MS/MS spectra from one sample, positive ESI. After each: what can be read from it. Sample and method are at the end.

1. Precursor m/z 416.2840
86.0964;40 89.0597;999(C4H9O2+) 133.0859;714(C6H13O3+)
177.1122;142(C8H17O4+)
Assignment: Likely formula C18H38O9 ([M+NH4]+, ion C18H42NO9+). Class: Organooxygen compounds. Eluted at 3.0 min.
Candidates for C18H38O9 [M+NH4]+, with the chance of each: 3,6,9,12,15,18,21,24-octaoxahexacosan-1-ol, CCOCCOCCOCCOCCOCCOCCOCCOCCO: 0.41; something else: 0.59

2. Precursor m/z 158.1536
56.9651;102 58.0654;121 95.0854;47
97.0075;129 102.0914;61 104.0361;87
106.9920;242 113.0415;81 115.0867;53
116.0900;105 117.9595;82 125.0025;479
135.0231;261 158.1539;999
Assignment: Ion formula probably C9H20NO+. This spectrum alone may not be enough to confirm it. Eluted at 3.2 min.

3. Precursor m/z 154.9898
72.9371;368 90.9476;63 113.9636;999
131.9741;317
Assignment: Likely inorganic or metal-containing ion. Eluted at 2.9 min.

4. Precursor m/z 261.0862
74.0237;60(C2H4NO2+ loss of C11H9NO2) 145.0759;214(C9H9N2+ loss of C4H4O4) 149.0119;90
170.0600;391(C11H8NO+ loss of C2H5NO3) 186.9865;62 188.0705;999(C11H10NO2+ loss of C2H3NO2)
223.0487;69
Assignment: Likely O=C(O)C1Cc2c([nH]c3ccccc23)C(C(=O)O)N1 (C13H12N2O4, [M+H]+). Eluted at 3.0 min.
Candidates for C13H12N2O4 [M+H]+, with the chance of each: O=C(O)C1Cc2c([nH]c3ccccc23)C(C(=O)O)N1: 0.72; something else: 0.28

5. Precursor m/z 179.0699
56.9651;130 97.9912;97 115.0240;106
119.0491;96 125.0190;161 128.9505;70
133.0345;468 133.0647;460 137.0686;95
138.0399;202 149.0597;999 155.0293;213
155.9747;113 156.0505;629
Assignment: Likely formula C10H10O3 ([M+H]+, ion C10H11O3+). Much of the strong signal is not assigned to this ion. Eluted at 3.1 min.

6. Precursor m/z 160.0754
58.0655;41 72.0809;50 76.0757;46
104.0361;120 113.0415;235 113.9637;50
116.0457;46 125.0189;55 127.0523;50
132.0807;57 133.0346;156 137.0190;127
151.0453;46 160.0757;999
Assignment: Ion formula probably C10H10NO+. A better scan would help confirm this. Eluted at 3.0 min.

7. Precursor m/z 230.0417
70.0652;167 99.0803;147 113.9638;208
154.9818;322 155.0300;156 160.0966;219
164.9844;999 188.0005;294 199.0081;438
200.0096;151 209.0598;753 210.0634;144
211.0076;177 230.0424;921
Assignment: Ion formula probably C10H9NNaO4+. Another ion of the same compound would help confirm this. Much of the strong signal is not assigned to this ion. Eluted at 2.9 min.

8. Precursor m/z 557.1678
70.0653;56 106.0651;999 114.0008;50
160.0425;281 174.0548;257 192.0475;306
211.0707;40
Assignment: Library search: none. Ranked ion formulas (unconfirmed): C26H29N4O8S+, score 0.21. Low-mass fragments fit 106.0651 C7H8N+, 70.0653 C4H8N+. Eluted at 2.9 min.

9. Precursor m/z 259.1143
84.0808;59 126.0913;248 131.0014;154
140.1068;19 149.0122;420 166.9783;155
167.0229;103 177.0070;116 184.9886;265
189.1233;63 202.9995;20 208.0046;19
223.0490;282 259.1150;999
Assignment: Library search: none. No confident formula. Eluted at 2.9 min.

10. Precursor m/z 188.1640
55.0545;48(C4H7+ loss of C6H15NO2) 83.0491;26(C5H7O+ loss of C5H15NO) 88.1120;137(C5H14N+ loss of C5H8O2)
100.0756;132(C5H10NO+ loss of C5H12O) 101.0597;225(C5H9O2+ loss of C5H13N) 113.9637;40
116.9633;40 134.9738;26 146.0600;25
146.0963;24 164.9844;235 170.0963;66
170.1538;55(C10H20NO+ loss of H2O) 188.1643;999(C10H22NO2+ (precursor))
Assignment: Likely formula C10H21NO2 ([M+H]+, ion C10H22NO2+). Eluted at 2.9 min.
Candidates for C10H21NO2 [M+H]+, with the chance of each: 5-(pentylamino)pentanoic acid, CCCCCNCCCCC(=O)O: 0.08; 5-(3-methylbutylamino)pentanoic acid, CC(C)CCNCCCCC(=O)O: 0.05; something else: 0.87

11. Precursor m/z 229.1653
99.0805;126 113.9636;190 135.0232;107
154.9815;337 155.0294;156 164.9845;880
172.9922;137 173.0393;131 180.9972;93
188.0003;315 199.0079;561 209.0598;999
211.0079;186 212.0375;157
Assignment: Ion formula probably C10H21N4O2+. This spectrum alone may not be enough to confirm it. Much of the strong signal is not assigned to this ion. Eluted at 3.0 min.

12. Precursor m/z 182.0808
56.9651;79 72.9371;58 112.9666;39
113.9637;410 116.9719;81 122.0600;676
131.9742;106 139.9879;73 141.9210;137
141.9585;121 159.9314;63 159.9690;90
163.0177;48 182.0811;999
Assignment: Ion formula probably C9H12NO3+. A better scan would help confirm this. Eluted at 3.2 min.

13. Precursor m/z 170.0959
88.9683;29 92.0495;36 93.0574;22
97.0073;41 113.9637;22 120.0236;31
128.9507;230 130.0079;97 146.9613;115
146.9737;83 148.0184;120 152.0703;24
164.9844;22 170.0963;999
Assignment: Ion formula probably C12H12N+. Eluted at 2.9 min.

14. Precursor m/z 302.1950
70.0653;146(C4H8N+) 86.0965;119(C5H12N+) 101.0597;126(C5H9O2+)
112.0756;328(C6H10NO+ loss of C9H18O4) 114.0550;70(C5H8NO2+ loss of C10H20O3) 116.0706;139(C5H10NO2+ loss of C10H18O3)
140.0706;731(C7H10NO2+ loss of C8H18O3) 149.0594;117(C9H9O2+ loss of C6H19NO3) 159.0917;641
170.0602;166 184.1337;125(C10H18NO2+ loss of C5H10O3) 266.1743;505(C15H24NO3+ loss of 2 H2O)
285.1230;208 302.1959;999(C15H28NO5+ (precursor))
Assignment: Ion formula probably C15H28NO5+. This spectrum alone may not be enough to confirm it. Eluted at 3.2 min.

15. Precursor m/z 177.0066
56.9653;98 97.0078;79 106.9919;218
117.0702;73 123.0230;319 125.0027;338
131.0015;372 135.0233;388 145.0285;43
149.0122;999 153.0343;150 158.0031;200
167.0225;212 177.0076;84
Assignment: Reads as calcium adduct ion (CaC5H8NO2Na+). Eluted at 3.2 min.

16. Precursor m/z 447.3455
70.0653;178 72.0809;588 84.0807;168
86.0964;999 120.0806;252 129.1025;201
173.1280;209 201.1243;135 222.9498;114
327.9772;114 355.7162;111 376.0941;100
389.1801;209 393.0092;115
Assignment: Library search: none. No confident formula. Low-mass fragments fit 173.1280 C8H17N2O2+, 129.1025 C6H13N2O+, 120.0806 C8H10N+, 86.0964 C5H12N+, 84.0807 C5H10N+, 72.0809 C4H10N+, 70.0653 C4H8N+. Commonly read as 120.0806 (phenylalanine immonium), 86.0964 (leucine or isoleucine immonium), 84.0807 (lysine or pipecolate immonium), though other structures fit. Eluted at 3.0 min.

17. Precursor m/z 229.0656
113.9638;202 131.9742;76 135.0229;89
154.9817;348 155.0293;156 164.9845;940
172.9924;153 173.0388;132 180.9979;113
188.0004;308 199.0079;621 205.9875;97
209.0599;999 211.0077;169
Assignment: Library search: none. No confident formula. Neutral losses: HF to 209.0599. Eluted at 2.9 min.

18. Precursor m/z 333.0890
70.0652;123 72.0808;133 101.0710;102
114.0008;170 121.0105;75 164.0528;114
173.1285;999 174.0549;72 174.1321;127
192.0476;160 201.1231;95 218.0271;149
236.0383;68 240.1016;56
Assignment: Ion formula probably C16H17N2O4S+. Eluted at 2.9 min.

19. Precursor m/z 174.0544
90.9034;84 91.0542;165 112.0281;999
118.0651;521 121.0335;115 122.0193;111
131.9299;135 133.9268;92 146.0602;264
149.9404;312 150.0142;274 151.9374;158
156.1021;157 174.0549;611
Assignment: Ion formula probably C10H8NO2+. Much of the strong signal is not assigned to this ion. Eluted at 3.0 min.

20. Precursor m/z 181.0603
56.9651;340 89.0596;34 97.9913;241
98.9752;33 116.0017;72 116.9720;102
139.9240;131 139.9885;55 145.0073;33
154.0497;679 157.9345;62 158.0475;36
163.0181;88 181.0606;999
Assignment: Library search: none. No confident formula. Neutral losses: HCN to 154.0497. Low-mass fragments fit 154.0497 C7H8NO3+. Eluted at 3.0 min.

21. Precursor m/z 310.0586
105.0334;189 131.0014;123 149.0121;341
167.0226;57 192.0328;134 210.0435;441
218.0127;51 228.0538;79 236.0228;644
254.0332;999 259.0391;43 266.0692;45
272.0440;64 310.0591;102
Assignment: Likely metal adduct ion. Eluted at 3.1 min.

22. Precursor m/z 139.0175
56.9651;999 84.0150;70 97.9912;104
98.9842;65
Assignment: Reads as calcium adduct ion (CaC4H7N2O+). Eluted at 2.9 min.

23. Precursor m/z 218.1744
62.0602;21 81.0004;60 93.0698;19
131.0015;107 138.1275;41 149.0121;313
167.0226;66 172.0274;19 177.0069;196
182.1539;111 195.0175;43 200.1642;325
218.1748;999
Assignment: [M+H]+ of C11H23NO3; best candidate, uncertain: 9-(2-hydroxyethylamino)nonanoic acid, O=C(O)CCCCCCCCNCCO. Eluted at 2.9 min.

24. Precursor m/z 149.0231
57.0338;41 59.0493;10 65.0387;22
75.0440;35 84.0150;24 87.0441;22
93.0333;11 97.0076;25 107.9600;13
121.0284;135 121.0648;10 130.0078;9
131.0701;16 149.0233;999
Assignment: Ion formula probably C8H5O3+. Eluted at 3.1 min.

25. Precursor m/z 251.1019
83.0603;51(C4H7N2+ loss of C8H8O4) 84.0444;127(C4H6NO+ loss of C8H9NO3) 101.0710;44(C4H9N2O+ loss of C8H6O3)
105.0334;999(C7H5O+ benzoyl) 122.0600;194(C7H8NO+ (piece *NC(=O)c1ccccc1)) 129.0658;153(C5H9N2O2+ loss of C7H6O2)
Assignment: Likely 5-amino-2-benzamido-5-oxopentanoic acid, NC(=O)CCC(NC(=O)c1ccccc1)C(=O)O (C12H14N2O4, [M+H]+). Eluted at 2.9 min.
Candidates for C12H14N2O4 [M+H]+, with the chance of each: 5-amino-2-benzamido-5-oxopentanoic acid, NC(=O)CCC(NC(=O)c1ccccc1)C(=O)O: 0.72; something else: 0.28

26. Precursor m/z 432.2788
87.0440;50(C4H7O2+) 89.0596;999(C4H9O2+ (piece *CCOCCO)) 133.0858;617(C6H13O3+ (piece *CCOCCOCCO))
177.1121;100(C8H17O4+ (piece *CCOCCOCCOCCO))
Assignment: Likely Nonaethylene glycol, OCCOCCOCCOCCOCCOCCOCCOCCOCCO (C18H38O10, [M+NH4]+). Class: Organooxygen compounds. Eluted at 3.1 min.
Candidates for C18H38O10 [M+NH4]+, with the chance of each: Nonaethylene glycol, OCCOCCOCCOCCOCCOCCOCCOCCOCCO: 0.87; something else: 0.13

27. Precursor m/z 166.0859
84.9597;121 102.0218;109 120.0807;102(C8H10N+ loss of CH2O2)
123.9546;59 125.9538;62 130.0650;49(C9H8N+ loss of 2 H2O)
142.9669;59 148.0755;999(C9H10NO+ loss of H2O)
Assignment: Likely formula C9H11NO2 ([M+H]+, ion C9H12NO2+). A better scan would help confirm this. Eluted at 2.9 min.

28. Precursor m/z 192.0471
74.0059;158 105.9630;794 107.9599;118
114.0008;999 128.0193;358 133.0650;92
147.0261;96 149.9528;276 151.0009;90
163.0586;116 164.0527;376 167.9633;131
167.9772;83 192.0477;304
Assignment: Ion formula probably C10H10NOS+. This spectrum alone may not be enough to confirm it. Eluted at 3.0 min.

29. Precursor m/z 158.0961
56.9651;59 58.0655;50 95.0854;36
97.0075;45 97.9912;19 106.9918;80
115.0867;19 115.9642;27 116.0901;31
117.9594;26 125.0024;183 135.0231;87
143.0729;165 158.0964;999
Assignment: Ion formula C11H12N+; adduct and structure open. Possibly formed in the source. Eluted at 3.1 min.

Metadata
Source: Mandrillus sphinx
Mass spectrometer: Q Exactive
Preparation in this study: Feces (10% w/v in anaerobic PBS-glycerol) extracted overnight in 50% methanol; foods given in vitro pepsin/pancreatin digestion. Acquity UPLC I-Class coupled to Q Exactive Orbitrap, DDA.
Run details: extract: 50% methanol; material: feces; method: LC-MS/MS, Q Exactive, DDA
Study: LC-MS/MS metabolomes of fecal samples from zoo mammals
